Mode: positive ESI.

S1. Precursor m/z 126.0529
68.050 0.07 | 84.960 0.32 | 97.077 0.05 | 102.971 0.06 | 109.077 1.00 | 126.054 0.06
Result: Best ion formula, uncertain: C6H8NO2+. Much of the strong signal is not assigned to this ion. RT = 0.3 min

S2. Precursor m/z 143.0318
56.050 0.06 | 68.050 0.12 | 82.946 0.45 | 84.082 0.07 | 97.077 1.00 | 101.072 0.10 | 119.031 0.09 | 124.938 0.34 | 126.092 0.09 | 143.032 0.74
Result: No confident formula. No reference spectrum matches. RT = 0.3 min

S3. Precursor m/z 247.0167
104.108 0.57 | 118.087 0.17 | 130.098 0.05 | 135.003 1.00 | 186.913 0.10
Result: No confident formula. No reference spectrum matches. RT = 0.4 min

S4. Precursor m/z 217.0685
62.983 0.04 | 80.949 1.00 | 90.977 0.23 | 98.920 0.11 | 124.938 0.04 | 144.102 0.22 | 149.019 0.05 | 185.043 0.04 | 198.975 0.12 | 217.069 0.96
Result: Reads as inorganic or metal-containing ion. RT = 0.4 min

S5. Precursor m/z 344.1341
76.076 0.18 <C3H10NO+> | 97.029 0.11 <C5H5O2+> | 107.050 0.14 <C7H7O+> | 119.049 0.17 <C8H7O+> | 123.045 0.27 <C7H7O2+> | 136.076 0.31 <C8H10NO+> | 147.044 0.11 <C9H7O2+> | 148.076 0.24 <C9H10NO+> | 165.055 0.24 <C9H9O3+> | 169.987 0.13 | 176.066 0.10 | 182.082 0.18 <C9H12NO3+> | 226.046 0.15 | 257.036 0.21 | 270.067 0.15 | 280.118 0.26 <C14H18NO5+ loss of CH2O2 + H2O> | 308.113 0.37 <C15H18NO6+ loss of 2 H2O> | 326.124 1.00 <C15H20NO7+ loss of H2O>
Result: [M+H]+ of C15H21NO8; a weak lead is N-Fructosyl tyrosine, O=C(O)C(Cc1ccc(O)cc1)NCC1(O)OC(CO)C(O)C1O or something close to it. Class: Carboxylic acids and derivatives. RT = 0.5 min.
Ranked candidates for C15H21NO8 [M+H]+: 0.16 N-Fructosyl tyrosine, O=C(O)C(Cc1ccc(O)cc1)NCC1(O)OC(CO)C(O)C1O; 0.14 N-(1-deoxy-fructopyranos-1-yl)-tyrosine betaine, O=C(O)C(Cc1ccc(O)cc1)NCC1(O)OCC(O)C(O)C1O; 0.07 O=CC(NC(Cc1ccc(O)cc1)C(=O)O)C(O)C(O)C(O)CO (in silico); 0.06 O=C(O)C(Cc1ccc(O)cc1)NCC(=O)C(O)C(O)C(O)CO; 0.57 not listed

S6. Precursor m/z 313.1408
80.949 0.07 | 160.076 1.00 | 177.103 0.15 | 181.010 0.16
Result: No confident formula. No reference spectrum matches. RT = 0.5 min

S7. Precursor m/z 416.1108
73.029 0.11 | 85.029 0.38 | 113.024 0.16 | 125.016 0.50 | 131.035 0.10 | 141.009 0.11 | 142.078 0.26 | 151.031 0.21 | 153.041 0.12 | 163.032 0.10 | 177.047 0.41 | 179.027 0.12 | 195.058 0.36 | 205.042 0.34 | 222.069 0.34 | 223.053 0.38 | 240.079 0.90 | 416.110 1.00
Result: Mass differences fit C6H8O6 to 240.079. Small ions: 131.035 C5H7O4+, 113.024 C5H5O3+, 85.029 C4H5O2+, 73.029 C3H5O2+. No confident formula. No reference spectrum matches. RT = 0.5 min

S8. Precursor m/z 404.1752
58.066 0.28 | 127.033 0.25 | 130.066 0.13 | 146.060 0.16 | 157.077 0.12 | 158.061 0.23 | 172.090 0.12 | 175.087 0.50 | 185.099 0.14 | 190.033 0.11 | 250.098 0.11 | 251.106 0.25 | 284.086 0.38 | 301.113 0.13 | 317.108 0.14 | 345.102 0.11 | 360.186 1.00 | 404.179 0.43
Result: Small ions: 157.077 C10H9N2+, 130.066 C9H8N+, 58.066 C3H8N+. Formula candidates: C19H26N5O3S+ (score 0.16, explains 89%). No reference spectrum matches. RT = 0.6 min

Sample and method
Sample origin: Mus musculus
Acquired on: Q Exactive Plus
Study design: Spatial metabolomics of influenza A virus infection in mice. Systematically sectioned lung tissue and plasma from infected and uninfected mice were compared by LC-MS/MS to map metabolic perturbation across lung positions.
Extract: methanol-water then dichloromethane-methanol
Health: healthy
Material: plasma
Treatment: uninfected control
Latitude and longitude as deposited: 35.19 N, 97.44 W
Method: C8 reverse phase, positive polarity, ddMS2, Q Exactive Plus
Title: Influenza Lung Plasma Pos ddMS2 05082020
